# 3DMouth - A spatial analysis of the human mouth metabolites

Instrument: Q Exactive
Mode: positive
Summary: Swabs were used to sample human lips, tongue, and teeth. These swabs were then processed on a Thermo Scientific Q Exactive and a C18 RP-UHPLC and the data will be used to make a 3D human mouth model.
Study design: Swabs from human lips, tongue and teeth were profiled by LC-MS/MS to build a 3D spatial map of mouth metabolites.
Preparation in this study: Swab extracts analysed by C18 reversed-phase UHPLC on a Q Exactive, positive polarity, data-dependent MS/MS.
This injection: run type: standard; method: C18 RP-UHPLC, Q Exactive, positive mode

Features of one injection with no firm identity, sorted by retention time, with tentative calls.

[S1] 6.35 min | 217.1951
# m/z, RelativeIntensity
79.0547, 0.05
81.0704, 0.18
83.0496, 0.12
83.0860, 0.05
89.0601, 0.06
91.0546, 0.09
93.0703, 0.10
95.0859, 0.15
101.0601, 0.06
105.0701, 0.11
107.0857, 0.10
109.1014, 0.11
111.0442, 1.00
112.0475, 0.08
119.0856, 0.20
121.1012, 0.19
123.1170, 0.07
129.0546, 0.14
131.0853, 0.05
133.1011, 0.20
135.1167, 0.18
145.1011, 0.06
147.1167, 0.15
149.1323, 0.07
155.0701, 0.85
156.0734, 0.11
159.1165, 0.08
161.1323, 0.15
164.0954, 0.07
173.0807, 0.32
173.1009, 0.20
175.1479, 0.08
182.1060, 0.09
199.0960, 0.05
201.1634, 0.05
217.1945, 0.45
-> Tentative composition C16H25+.

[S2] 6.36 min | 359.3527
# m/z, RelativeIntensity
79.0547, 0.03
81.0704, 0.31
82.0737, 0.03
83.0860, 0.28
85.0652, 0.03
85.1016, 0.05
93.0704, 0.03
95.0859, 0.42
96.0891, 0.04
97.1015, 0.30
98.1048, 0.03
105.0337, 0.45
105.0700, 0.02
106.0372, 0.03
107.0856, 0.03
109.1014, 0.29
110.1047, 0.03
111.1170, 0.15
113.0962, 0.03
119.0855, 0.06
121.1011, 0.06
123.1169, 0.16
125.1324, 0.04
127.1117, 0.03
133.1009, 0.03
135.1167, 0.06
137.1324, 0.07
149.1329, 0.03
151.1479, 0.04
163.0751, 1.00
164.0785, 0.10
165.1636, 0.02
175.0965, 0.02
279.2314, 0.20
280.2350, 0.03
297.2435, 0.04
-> Ranked ion formulas (unconfirmed): C22H47O3+ 0.53. Top candidate: [M+H]+ of C22H46O3. Assuming C22H47O3+: fragments: 137.1324 C10H17+, 135.1167 C10H15+, 125.1324 C9H17+, 121.1011 C9H13+, 111.1170 C8H15+, 109.1014 C8H13+, 97.1015 C7H13+, 95.0859 C7H11+, 85.1016 C6H13+, 83.0860 C6H11+, 81.0704 C6H9+.

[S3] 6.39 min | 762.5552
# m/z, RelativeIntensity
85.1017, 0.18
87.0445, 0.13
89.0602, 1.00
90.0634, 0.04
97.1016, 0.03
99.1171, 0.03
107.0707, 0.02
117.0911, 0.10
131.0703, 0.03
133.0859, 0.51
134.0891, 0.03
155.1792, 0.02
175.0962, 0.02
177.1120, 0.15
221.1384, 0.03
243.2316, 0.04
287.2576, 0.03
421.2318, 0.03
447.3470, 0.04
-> Tentative composition C37H80NO14+. Likely class: Organooxygen compounds.
Peaks:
  85.1017 C6H13+
  87.0445 C4H7O2+
  89.0602 C4H9O2+
  117.0911 C6H13O2+
  133.0859 C6H13O3+
  177.1120 C8H17O4+
  243.2316 C15H31O2+
Structure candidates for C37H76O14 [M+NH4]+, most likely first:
  CCCCCCCCCCOCC(C)OCCOCCOCCOCCOCCOCCOCCOCCOCCOCCOCCOCCO (in silico) (0.12)
  CCCCCCCCCCCOCCOCCOCCOCCOCCOCCOCCOCCOCCOCCOCCOCCOCCO (0.03)
  other (0.85)

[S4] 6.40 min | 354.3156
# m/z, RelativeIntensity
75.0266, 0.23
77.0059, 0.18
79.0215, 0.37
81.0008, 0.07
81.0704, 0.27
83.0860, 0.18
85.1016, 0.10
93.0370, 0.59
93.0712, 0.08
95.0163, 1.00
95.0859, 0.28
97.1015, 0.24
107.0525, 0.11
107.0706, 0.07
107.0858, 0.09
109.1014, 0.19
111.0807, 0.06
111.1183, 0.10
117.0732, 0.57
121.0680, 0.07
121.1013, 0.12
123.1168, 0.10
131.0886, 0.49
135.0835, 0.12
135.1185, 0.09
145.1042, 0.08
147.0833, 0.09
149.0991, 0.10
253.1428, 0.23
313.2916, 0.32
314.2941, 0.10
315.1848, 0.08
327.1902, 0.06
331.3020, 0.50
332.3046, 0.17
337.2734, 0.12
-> Fragments with one fitting formula: 121.1013 C9H13+, 111.0807 C7H11O+, 109.1014 C8H13+, 107.0858 C8H11+, 107.0706 C4H11O3+, 97.1015 C7H13+, 95.0859 C7H11+, 85.1016 C6H13+, 83.0860 C6H11+, 81.0704 C6H9+.

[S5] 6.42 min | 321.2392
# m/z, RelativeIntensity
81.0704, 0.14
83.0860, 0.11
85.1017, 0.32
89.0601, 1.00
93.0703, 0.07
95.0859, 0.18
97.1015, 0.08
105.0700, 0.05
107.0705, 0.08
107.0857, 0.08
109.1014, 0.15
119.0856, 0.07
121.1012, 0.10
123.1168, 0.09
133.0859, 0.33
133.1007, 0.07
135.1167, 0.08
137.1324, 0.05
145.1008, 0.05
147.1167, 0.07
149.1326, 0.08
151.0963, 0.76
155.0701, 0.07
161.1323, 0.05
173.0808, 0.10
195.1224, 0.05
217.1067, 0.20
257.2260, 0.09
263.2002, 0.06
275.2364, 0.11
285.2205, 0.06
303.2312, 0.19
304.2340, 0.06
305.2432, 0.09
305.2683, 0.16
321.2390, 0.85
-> Tentative composition C18H34NaO3+. A better scan would help confirm this.
Peaks:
  81.0704 C6H9+
  83.0860 C6H11+
  85.1017 C6H13+
  93.0703 C7H9+
  95.0859 C7H11+
  97.1015 C7H13+
  105.0700 C8H9+
  107.0705 C4H11O3+
  107.0857 C8H11+
  109.1014 C8H13+
  119.0856 C9H11+
  121.1012 C9H13+
  133.1007 C10H13+
  135.1167 C10H15+
  137.1324 C10H17+
  145.1008 C11H13+
  147.1167 C11H15+
  149.1326 C11H17+
  161.1323 C12H17+
  303.2312 C18H32NaO2+ (H2O lost)
  321.2390 C18H34NaO3+ (precursor)

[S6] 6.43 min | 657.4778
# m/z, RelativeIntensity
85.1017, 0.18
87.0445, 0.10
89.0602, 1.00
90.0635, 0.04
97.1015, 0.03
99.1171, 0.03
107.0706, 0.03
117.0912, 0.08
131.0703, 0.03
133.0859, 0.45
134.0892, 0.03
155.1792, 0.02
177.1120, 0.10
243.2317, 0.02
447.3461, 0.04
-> Tentatively CCCCCCCCCCCOCCOCCOCCOCCOCCOCCOCCOCCOCCOCCOCCO or a related isomer (C33H68O12, [M+H]+). Likely class: Organooxygen compounds.
Peaks:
  85.1017 C6H13+
  87.0445 C4H7O2+
  89.0602 C4H9O2+
  117.0912 C6H13O2+
  133.0859 C6H13O3+
  177.1120 C8H17O4+
Structure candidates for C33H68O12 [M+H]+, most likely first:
  CCCCCCCCCCCOCCOCCOCCOCCOCCOCCOCCOCCOCCOCCOCCO (0.52)
  other (0.48)

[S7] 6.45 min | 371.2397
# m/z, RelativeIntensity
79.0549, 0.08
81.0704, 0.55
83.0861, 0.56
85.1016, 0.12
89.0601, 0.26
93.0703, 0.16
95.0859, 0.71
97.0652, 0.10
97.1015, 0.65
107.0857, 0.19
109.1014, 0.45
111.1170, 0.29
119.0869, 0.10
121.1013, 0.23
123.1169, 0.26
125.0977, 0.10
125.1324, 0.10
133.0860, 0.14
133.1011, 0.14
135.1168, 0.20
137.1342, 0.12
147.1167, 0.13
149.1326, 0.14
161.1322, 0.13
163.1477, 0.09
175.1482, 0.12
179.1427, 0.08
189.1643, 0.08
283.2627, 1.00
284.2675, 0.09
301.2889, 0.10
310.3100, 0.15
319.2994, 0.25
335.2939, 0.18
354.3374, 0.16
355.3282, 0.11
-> Fragments with one fitting formula: 161.1322 C12H17+, 149.1326 C11H17+, 147.1167 C11H15+, 135.1168 C10H15+, 133.1011 C10H13+, 133.0860 C6H13O3+, 125.1324 C9H17+, 121.1013 C9H13+, 111.1170 C8H15+, 109.1014 C8H13+, 107.0857 C8H11+, 97.1015 C7H13+, 97.0652 C6H9O+, 95.0859 C7H11+, 93.0703 C7H9+, 89.0601 C4H9O2+, 85.1016 C6H13+, 83.0861 C6H11+, 81.0704 C6H9+, 79.0549 C6H7+.

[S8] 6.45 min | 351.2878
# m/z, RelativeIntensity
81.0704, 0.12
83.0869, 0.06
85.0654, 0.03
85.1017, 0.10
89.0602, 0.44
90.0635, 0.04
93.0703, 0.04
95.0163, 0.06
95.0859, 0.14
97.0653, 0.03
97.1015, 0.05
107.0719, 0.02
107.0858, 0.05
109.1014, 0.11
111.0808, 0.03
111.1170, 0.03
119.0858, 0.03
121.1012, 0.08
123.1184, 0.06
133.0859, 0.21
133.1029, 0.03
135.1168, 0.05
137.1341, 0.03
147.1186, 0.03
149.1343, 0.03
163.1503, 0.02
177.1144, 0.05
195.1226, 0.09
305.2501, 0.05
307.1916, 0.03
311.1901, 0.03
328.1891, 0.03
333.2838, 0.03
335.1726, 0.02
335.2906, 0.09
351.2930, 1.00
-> Fragments with one fitting formula: 135.1168 C10H15+, 133.0859 C6H13O3+, 121.1012 C9H13+, 119.0858 C9H11+, 111.1170 C8H15+, 111.0808 C7H11O+, 109.1014 C8H13+, 107.0858 C8H11+, 97.1015 C7H13+, 97.0653 C6H9O+, 95.0859 C7H11+, 93.0703 C7H9+, 89.0602 C4H9O2+, 85.1017 C6H13+, 85.0654 C5H9O+, 81.0704 C6H9+. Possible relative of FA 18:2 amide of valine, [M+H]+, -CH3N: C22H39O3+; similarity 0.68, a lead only.

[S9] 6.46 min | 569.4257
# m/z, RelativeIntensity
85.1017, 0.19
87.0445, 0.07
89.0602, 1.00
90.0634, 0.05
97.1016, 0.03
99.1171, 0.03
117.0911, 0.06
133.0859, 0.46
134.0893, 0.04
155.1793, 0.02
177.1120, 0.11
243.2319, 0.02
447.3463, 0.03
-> Tentatively CCCCCCCCCCCOCCOCCOCCOCCOCCOCCOCCOCCOCCO or a related isomer (C29H60O10, [M+H]+). Likely class: Organooxygen compounds.
Peaks:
  85.1017 C6H13+
  87.0445 C4H7O2+
  89.0602 C4H9O2+
  117.0911 C6H13O2+
  133.0859 C6H13O3+
  177.1120 C8H17O4+
Structure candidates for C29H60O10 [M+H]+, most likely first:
  CCCCCCCCCCCOCCOCCOCCOCCOCCOCCOCCOCCOCCO (0.51)
  other (0.49)

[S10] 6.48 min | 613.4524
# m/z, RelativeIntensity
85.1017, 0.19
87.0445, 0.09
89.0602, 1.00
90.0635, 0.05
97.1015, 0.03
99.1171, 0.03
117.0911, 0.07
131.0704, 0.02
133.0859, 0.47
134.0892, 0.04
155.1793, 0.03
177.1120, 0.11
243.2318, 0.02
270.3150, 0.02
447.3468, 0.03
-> Tentatively CCCCCCCCCCCOCCOCCOCCOCCOCCOCCOCCOCCOCCOCCO or a related isomer (C31H64O11, [M+H]+).
Peaks:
  85.1017 C6H13+
  87.0445 C4H7O2+
  89.0602 C4H9O2+
  117.0911 C6H13O2+
  133.0859 C6H13O3+
  177.1120 C8H17O4+
Structure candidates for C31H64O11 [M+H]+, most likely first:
  CCCCCCCCCCCOCCOCCOCCOCCOCCOCCOCCOCCOCCOCCO (0.57)
  other (0.43)

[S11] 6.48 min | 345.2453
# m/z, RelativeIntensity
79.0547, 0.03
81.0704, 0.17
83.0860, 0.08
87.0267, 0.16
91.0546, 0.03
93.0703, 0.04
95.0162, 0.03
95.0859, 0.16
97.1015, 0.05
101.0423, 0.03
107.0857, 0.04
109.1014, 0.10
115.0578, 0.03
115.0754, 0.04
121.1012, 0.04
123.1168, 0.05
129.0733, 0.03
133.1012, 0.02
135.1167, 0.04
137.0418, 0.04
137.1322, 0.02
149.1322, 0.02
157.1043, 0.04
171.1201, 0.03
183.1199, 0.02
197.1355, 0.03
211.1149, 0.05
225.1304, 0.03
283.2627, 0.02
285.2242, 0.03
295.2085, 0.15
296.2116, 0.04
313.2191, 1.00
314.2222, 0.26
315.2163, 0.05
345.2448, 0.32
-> Neutral losses: CH4O to 313.2191. Ranked ion formulas (unconfirmed): C19H37O3S+ 0.83. Assuming C19H37O3S+: peaks explained: 313.2191 C18H33O2S+, 295.2085 C18H31OS+, 121.1012 C9H13+, 115.0754 C6H11O2+, 109.1014 C8H13+, 97.1015 C7H13+, 95.0859 C7H11+, 93.0703 C7H9+, 87.0267 C4H7S+, 83.0860 C6H11+, 81.0704 C6H9+.

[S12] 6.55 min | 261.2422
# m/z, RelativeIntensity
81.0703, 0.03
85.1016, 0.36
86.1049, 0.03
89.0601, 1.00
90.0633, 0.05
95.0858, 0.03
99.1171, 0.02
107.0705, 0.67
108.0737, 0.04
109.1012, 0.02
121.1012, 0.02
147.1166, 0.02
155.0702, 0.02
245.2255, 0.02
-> [M+H]+ of C15H32O3; probably 2-(2-undecoxyethoxy)ethanol, CCCCCCCCCCCOCCOCCO or a near isomer. Likely class: Organooxygen compounds.
Peaks:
  85.1016 C6H13+
  107.0705 C4H11O3+
Structure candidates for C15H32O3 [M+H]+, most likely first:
  2-(2-undecoxyethoxy)ethanol, CCCCCCCCCCCOCCOCCO (0.71)
  other (0.29)

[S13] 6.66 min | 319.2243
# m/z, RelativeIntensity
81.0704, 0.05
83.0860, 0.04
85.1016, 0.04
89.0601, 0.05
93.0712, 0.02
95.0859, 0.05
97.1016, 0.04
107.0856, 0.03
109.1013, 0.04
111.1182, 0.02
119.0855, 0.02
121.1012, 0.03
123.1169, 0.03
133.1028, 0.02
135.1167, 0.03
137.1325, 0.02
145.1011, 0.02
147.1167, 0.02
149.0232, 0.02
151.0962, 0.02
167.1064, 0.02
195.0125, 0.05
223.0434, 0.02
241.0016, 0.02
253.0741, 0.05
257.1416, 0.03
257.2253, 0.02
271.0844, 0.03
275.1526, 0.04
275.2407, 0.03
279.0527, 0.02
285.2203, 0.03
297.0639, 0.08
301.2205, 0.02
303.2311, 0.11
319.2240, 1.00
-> The ion is C18H32NaO3+. This ion alone may not settle the call.

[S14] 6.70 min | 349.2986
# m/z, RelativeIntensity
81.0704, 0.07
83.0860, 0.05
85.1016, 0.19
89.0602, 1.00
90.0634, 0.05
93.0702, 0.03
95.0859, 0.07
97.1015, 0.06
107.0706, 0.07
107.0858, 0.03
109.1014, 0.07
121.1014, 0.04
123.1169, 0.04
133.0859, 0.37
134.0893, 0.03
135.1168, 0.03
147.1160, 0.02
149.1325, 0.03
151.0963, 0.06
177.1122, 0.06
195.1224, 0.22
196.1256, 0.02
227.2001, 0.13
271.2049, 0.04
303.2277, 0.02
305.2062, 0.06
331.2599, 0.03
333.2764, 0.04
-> Fragments with one fitting formula: 133.0859 C6H13O3+, 109.1014 C8H13+, 107.0706 C4H11O3+, 97.1015 C7H13+, 95.0859 C7H11+, 89.0602 C4H9O2+, 85.1016 C6H13+, 83.0860 C6H11+, 81.0704 C6H9+.

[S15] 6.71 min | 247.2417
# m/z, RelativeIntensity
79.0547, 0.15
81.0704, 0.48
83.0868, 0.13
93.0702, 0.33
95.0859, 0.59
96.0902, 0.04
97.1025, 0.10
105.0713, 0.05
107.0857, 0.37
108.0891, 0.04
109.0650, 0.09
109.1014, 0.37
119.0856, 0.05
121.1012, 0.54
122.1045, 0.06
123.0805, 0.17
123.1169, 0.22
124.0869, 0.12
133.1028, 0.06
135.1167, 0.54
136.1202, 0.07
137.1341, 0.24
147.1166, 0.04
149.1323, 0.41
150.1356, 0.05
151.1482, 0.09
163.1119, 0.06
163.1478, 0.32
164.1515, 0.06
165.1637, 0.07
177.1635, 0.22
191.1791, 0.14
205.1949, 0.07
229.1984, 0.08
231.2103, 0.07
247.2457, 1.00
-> Neutral losses: C3H6 to 205.1949, C4H8 to 191.1791. Ranked ion formulas (unconfirmed): C18H31+ 0.89. Assuming C18H31+: main product ions: 231.2103 C17H27+, 205.1949 C15H25+, 191.1791 C14H23+, 177.1635 C13H21+, 165.1637 C12H21+, 163.1478 C12H19+, 151.1482 C11H19+, 149.1323 C11H17+, 147.1166 C11H15+, 135.1167 C10H15+, 121.1012 C9H13+, 119.0856 C9H11+, 109.1014 C8H13+, 107.0857 C8H11+, 95.0859 C7H11+, 93.0702 C7H9+, 81.0704 C6H9+, 79.0547 C6H7+.

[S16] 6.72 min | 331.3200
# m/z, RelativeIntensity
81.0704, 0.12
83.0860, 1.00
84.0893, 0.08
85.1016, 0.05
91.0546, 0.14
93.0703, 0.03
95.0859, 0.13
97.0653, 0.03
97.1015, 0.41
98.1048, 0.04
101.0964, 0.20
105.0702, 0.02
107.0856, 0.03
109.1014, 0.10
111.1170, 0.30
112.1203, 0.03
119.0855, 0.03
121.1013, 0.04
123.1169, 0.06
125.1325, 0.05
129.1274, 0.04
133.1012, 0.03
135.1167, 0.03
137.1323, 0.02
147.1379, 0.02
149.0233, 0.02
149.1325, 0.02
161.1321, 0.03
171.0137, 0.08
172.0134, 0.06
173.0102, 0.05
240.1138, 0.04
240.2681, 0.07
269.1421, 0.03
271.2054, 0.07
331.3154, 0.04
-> Ion C20H43O3+, likely [M+H]+ of C20H42O3; structure open.
Peaks:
  81.0704 C6H9+
  83.0860 C6H11+
  85.1016 C6H13+
  95.0859 C7H11+
  97.1015 C7H13+
  101.0964 C6H13O+
  109.1014 C8H13+
  111.1170 C8H15+
  121.1013 C9H13+
  125.1325 C9H17+
Structure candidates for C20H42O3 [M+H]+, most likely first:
  Phytantriol, CC(C)CCCC(C)CCCC(C)CCCC(C)(O)C(O)CO (0.33)
  other (0.67)
